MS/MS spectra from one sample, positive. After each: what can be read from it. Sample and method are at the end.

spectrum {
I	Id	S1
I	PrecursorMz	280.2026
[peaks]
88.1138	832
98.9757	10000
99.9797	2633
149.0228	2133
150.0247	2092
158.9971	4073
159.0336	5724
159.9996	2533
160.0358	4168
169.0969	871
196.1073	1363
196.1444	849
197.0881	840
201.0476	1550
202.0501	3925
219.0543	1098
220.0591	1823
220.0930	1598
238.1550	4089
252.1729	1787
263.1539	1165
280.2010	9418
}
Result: Mass differences fit C2H4 to 252.1729. Retention time: 18.0 min.

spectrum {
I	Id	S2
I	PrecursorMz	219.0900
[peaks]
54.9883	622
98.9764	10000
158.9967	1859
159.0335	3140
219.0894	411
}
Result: Likely metal adduct ion. Estimated probability 0.71. Retention time: 18.0 min.

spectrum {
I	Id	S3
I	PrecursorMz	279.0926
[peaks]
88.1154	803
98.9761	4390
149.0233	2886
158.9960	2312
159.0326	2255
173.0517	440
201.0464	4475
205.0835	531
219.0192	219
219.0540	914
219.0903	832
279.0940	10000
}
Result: [M+H]+ of C18H15OP: Triphenylphosphine oxide, O=P(c1ccccc1)(c1ccccc1)c1ccccc1, or an isomer much like it. Retention time: 17.9 min.

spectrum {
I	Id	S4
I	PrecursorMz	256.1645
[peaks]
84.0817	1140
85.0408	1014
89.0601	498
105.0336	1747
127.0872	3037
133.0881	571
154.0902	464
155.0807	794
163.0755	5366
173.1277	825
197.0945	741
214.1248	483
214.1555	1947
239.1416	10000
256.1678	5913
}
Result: Mass differences fit C2H2O to 214.1555. Low-mass fragments fit 127.0872 C6H11N2O+, 84.0817 C5H10N+. Retention time: 17.9 min.

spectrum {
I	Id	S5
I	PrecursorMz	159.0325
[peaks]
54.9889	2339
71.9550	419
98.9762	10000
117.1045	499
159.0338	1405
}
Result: Likely inorganic or metal-containing ion. Estimated probability 0.80. Retention time: 18.0 min.

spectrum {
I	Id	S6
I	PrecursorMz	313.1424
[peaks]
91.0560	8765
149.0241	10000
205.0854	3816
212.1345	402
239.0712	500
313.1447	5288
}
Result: Likely Benzyl butyl phthalate, CCCCOC(=O)c1ccccc1C(=O)OCc1ccccc1 or a close isomer (C19H20O4, [M+H]+). Class: Benzene and substituted derivatives. This scan alone may not settle the call. Estimated probability 0.80. Retention time: 17.9 min.
Chance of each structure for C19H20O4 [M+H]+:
Benzyl butyl phthalate, CCCCOC(=O)c1ccccc1C(=O)OCc1ccccc1, p=0.80
not listed, p=0.20
Annotated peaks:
149.0241 C8H5O3+ (loss of C11H16O)
205.0854 C12H13O3+ (loss of C7H8O)
239.0712 C15H11O3+ (loss of C4H10O)
313.1447 C19H21O4+ precursor

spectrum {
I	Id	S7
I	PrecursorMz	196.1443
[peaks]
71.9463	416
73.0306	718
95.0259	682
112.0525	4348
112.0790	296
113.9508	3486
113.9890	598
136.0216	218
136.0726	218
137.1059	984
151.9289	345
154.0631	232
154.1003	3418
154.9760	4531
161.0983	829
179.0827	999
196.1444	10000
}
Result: Ion formula probably C10H18N3O+. Another ion of the same compound would help confirm this. Some main peaks are unassigned, so the spectrum may be mixed. Retention time: 18.0 min.

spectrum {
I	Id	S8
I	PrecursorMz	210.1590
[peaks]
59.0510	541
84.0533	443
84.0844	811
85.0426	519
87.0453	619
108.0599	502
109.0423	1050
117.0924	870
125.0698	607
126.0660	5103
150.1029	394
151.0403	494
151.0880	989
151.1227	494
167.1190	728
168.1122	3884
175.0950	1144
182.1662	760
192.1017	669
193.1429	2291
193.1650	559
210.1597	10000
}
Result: Ion formula probably C11H20N3O+. This scan alone may not settle the call. Retention time: 18.0 min.

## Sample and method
Species: Homo sapiens
Clinical group: healthy control
Method: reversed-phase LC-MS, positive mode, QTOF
Treatment: peak exercise
Material: plasma
Title: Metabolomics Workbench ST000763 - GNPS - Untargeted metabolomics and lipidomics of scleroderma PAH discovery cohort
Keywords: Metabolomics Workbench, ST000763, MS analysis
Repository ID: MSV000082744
